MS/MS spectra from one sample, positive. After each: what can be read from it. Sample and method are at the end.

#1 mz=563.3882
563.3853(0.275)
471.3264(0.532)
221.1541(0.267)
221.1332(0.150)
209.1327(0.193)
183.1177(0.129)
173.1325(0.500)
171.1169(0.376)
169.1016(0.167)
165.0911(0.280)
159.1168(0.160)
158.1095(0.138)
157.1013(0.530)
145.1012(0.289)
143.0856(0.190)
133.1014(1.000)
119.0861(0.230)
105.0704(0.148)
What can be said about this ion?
Ion C40H51O2+, likely [M+H]+ of C40H50O2; structure open. Likely class: Prenol lipids. Estimated probability 0.80. RT 12.8 min.
Peaks:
- 563.3853 C40H51O2+ precursor
- 471.3264 C33H43O2+ (C7H8 lost)
- 221.1541 C14H21O2+
- 221.1332 C17H17+
- 209.1327 C16H17+
- 183.1177 C14H15+
- 173.1325 C13H17+
- 171.1169 C13H15+
- 169.1016 C13H13+
- 165.0911 C10H13O2+
- 159.1168 C12H15+
- 158.1095 C12H14+•
- 157.1013 C12H13+
- 143.0856 C11H11+
- 119.0861 C9H11+
- 105.0704 C8H9+

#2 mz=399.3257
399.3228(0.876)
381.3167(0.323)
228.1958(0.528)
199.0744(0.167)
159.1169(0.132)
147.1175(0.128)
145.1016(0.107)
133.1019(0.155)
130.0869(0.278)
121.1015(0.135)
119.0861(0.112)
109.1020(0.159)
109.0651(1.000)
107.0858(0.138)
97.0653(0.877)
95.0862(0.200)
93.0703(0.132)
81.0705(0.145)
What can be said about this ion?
Losses from the precursor: H2O to 381.3167. Fragments with one fitting formula: 159.1169 C12H15+, 147.1175 C11H15+, 130.0869 C6H12NO2+, 119.0861 C9H11+, 109.1020 C8H13+, 109.0651 C7H9O+, 107.0858 C8H11+, 97.0653 C6H9O+, 95.0862 C7H11+, 93.0703 C7H9+, 81.0705 C6H9+. RT 11.4 min.

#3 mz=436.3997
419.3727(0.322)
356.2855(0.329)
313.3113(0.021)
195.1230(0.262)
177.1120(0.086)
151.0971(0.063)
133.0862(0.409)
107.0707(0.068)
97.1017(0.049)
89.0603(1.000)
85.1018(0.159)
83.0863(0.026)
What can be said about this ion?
[M+NH4]+ of C24H50O5; probably 2-[2-[2-(2-hexadecoxyethoxy)ethoxy]ethoxy]ethanol, CCCCCCCCCCCCCCCCOCCOCCOCCOCCO or a near isomer. Likely class: Organooxygen compounds. Estimated probability 0.72. RT 11.8 min.
Candidates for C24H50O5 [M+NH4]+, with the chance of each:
- 0.72 2-[2-[2-(2-hexadecoxyethoxy)ethoxy]ethoxy]ethanol, CCCCCCCCCCCCCCCCOCCOCCOCCOCCO
- 0.28 something else
Peaks:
- 195.1230 C8H19O5+
- 151.0971 C6H15O4+
- 107.0707 C4H11O3+
- 97.1017 C7H13+
- 85.1018 C6H13+

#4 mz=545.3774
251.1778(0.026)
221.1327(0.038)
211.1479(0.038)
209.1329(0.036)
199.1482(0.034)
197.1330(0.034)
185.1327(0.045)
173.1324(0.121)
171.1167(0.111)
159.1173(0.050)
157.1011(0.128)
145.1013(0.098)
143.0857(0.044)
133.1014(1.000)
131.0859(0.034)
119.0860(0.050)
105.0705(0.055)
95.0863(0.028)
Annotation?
Tentative composition C40H49O+. Likely class: Prenol lipids. Estimated probability 0.81. RT 12.5 min.
Peaks:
- 185.1327 C14H17+
- 173.1324 C13H17+
- 171.1167 C13H15+
- 159.1173 C12H15+
- 157.1011 C12H13+
- 143.0857 C11H11+
- 119.0860 C9H11+
- 105.0705 C8H9+

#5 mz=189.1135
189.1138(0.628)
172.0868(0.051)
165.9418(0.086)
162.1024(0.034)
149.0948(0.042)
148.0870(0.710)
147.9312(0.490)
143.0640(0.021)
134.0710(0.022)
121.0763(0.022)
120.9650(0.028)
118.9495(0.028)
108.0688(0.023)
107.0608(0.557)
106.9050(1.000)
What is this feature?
Composition C10H13N4+; not identified further. RT 13.0 min.

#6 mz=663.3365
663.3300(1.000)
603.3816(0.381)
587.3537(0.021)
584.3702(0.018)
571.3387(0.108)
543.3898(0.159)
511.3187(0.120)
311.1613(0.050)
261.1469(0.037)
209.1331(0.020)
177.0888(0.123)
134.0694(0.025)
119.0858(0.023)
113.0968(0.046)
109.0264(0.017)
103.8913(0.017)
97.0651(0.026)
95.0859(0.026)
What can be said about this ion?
Fragments with one fitting formula: 119.0858 C9H11+, 113.0968 C7H13O+, 97.0651 C6H9O+, 95.0859 C7H11+. RT 11.6 min.

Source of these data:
Source given for the study: environmental samples
Mass spectrometer: Q Exactive
Study design: Non-targeted LC-MS/MS of solid-phase (PPL) extracts of dissolved organic matter from seawater communities of the California Current Ecosystem, sampled in summer 2019. Runs are field samples with pooled QC and blank injections.
Preparation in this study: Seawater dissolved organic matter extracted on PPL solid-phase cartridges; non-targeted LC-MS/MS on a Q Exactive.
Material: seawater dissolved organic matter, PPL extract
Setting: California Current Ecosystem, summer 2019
Extract: PPL solid-phase extraction
Data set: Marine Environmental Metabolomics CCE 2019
